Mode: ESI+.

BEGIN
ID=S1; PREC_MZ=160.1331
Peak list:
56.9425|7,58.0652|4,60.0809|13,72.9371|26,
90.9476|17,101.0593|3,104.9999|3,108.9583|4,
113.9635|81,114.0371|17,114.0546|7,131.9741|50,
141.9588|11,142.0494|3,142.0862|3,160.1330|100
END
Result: Best ion formula, uncertain: C8H18NO2+. Some main peaks are unassigned, so the spectrum may be mixed. RT = 3.4 min

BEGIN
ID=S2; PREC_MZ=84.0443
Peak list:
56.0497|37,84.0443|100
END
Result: Likely formula C4H5NO ([M+H]+, ion C4H6NO+). RT = 3.4 min.
Ranked candidates for C4H5NO [M+H]+: 3-methylideneazetidin-2-one, C=C1CNC1=O: 0.08; 3-ethenylaziridin-2-one, C=CC1NC1=O: 0.04; allyl isocyanate, C=CCN=C=O: 0.04; other: 0.84
Peak formulas, by exact mass: 56.0497 C3H6N+; 84.0443 C4H6NO+ precursor

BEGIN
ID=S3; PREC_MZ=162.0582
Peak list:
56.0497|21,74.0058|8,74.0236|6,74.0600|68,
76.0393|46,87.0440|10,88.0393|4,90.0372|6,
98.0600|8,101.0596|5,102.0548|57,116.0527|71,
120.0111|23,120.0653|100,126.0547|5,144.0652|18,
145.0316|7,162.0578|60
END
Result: Ion formula C6H12NO2S+; adduct and structure open. Class: Carboxylic acids and derivatives. A better scan would help confirm this. RT = 3.5 min.
Peak formulas, by exact mass: 56.0497 C3H6N+; 74.0058 C2H4NS+; 74.0236 C2H4NO2+; 74.0600 C3H8NO+; 76.0393 C2H6NO2+; 87.0440 C4H7O2+; 88.0393 C3H6NO2+; 90.0372 C3H8NS+; 98.0600 C5H8NO+; 101.0596 C5H9O2+; 102.0548 C4H8NO2+; 116.0527 C5H10NS+; 120.0111 C3H6NO2S+; 126.0547 C6H8NO2+; 145.0316 C6H9O2S+; 162.0578 C6H12NO2S+ precursor

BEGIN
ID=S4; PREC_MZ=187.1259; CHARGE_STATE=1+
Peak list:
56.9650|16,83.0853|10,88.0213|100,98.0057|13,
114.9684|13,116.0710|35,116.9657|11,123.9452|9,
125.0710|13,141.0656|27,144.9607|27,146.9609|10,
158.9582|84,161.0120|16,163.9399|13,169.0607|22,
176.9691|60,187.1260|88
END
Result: Best ion formula, uncertain: C9H19N2S+. A better scan would help confirm this. RT = 3.4 min

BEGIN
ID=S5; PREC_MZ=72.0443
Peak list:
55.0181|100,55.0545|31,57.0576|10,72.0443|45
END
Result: Ion formula C3H6NO+; adduct and structure open. RT = 3.5 min.
Peak formulas, by exact mass: 55.0181 C3H3O+; 72.0443 C3H6NO+ precursor

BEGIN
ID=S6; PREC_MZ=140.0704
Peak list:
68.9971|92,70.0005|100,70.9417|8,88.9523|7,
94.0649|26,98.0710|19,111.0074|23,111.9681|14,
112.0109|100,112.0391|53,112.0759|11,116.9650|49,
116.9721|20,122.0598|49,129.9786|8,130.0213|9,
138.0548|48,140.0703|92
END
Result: Best ion formula, uncertain: C7H10NO2+. RT = 3.4 min

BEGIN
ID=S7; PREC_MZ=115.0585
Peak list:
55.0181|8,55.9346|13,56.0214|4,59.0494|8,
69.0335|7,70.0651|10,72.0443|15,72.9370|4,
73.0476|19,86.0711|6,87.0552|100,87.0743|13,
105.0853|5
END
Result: Losses from the precursor: C2H2O to 73.0476. RT = 3.5 min

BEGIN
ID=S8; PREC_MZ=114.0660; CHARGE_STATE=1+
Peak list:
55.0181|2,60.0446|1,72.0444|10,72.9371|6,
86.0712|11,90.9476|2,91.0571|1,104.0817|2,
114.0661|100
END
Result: Ion formula C4H8N3O+; adduct and structure open. RT = 3.5 min.
Ranked candidates: Creatine, CN(CC(=O)O)C(=N)N as [M+H-H2O]+: 0.30; Creatinine, CN1CC(=O)NC1=N as [M+H]+: 0.04; other: 0.66
Peak formulas, by exact mass: 55.0181 C3H3O+; 60.0446 C2H6NO+; 72.0444 C3H6NO+; 86.0712 C3H8N3+; 114.0661 C4H8N3O+ precursor

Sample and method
Organism: Homo sapiens
Preparation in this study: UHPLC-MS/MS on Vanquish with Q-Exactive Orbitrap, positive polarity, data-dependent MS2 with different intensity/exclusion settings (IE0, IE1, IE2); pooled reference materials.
Sample metadata: material: urine; treatment: smokers; method: LC-MS/MS positive, data-dependent MS2 setting IE2
Data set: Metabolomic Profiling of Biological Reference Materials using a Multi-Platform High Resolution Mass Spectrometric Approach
